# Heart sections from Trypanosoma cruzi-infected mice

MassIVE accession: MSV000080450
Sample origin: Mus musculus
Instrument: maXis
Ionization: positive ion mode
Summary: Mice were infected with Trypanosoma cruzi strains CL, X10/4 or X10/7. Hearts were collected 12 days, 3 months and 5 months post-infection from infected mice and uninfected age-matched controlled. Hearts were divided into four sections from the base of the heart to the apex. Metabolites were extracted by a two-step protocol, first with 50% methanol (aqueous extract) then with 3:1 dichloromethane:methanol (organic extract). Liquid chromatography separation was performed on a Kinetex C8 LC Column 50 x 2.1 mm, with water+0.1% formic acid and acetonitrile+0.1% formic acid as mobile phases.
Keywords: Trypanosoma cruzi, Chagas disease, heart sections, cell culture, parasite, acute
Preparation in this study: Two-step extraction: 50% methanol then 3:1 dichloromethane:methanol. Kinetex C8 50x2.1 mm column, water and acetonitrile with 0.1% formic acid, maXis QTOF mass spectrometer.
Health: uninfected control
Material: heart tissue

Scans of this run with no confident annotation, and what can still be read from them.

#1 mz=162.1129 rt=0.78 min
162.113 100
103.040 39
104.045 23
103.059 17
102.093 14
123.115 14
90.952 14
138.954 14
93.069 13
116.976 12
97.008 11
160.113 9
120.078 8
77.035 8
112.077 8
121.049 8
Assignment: Ion formula C7H16NO3+; adduct and structure open. A better scan would help confirm this.

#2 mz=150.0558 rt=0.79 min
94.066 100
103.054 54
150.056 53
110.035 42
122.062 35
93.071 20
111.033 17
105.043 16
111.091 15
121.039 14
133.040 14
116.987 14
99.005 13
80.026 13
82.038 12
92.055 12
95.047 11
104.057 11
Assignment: C8H8NO2+; most likely C8H7NO2 as [M+H]+. No structure assigned.

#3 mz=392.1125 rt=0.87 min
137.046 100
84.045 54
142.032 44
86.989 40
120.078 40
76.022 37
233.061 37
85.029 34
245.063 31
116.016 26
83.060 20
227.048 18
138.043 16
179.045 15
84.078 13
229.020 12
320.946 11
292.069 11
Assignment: Fragments with one fitting formula: 85.029 C4H5O2+, 84.045 C4H6NO+. Often a marker: 84.045 (glutamate or glutamine fragment); isomers are possible. Tentative formulas, best first: C18H22N3O3S2+, score 0.14.

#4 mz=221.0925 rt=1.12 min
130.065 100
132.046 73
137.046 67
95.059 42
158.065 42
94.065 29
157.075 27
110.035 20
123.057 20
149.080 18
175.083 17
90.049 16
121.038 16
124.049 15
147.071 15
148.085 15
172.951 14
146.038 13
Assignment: Ion formula probably C11H13N2O3+.
Peak formulas, by exact mass: 132.046 C8H6NO+; 130.065 C9H8N+; 123.057 C6H7N2O+; 95.059 C5H7N2+; 94.065 C6H8N+

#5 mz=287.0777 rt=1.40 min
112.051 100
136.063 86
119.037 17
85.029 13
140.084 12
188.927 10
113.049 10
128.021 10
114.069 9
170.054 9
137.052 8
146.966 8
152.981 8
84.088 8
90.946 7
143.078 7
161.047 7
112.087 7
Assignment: No confident match or formula.

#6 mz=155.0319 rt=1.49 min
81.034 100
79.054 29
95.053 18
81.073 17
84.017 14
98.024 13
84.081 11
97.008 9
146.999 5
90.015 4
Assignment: Fragments with one fitting formula: 98.024 C4H4NO2+.

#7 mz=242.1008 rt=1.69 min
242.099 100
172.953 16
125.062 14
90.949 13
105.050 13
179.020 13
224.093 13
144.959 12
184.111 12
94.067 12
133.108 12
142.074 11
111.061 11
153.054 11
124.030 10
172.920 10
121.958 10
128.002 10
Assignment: Ion formula C9H17NNaO5+; adduct and structure open. Another ion of the same compound would help confirm this.

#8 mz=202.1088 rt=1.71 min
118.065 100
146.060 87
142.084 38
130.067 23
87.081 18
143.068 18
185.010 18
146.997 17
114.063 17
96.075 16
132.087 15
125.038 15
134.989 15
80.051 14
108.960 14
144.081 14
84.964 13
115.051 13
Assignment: Ion formula probably C9H16NO4+. A better scan would help confirm this. Much of the strong signal is not assigned to this ion.
